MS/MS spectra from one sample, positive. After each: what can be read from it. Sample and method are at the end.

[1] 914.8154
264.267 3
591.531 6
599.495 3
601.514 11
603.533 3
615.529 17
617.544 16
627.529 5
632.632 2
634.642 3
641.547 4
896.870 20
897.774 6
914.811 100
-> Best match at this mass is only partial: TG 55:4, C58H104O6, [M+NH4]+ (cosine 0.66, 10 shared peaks). RT = 10.6 min

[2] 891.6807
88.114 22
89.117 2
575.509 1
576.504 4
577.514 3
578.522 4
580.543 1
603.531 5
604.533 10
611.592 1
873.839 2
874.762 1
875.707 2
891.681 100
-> Composition C55H96KO6+; not identified further. Class: Glycerolipids. This ion alone may not settle the call. RT = 10.0 min.
Peak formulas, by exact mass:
- 891.681: C55H96KO6+ (precursor)
- 611.592: C41H80K+
- 604.533: C41H73K+•
- 603.531: C41H72K+
- 578.522: C39H71K+•
- 577.514: C39H70K+
- 576.504: C39H69K+•

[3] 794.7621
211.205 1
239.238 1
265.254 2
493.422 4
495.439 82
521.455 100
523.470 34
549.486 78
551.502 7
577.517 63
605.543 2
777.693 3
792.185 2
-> Best ion formula, uncertain: C50H100NO5+. This scan alone may not settle the call. Much of the strong signal is not assigned to this ion. RT = 10.0 min

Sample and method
Run type: pooled QC
Dataset: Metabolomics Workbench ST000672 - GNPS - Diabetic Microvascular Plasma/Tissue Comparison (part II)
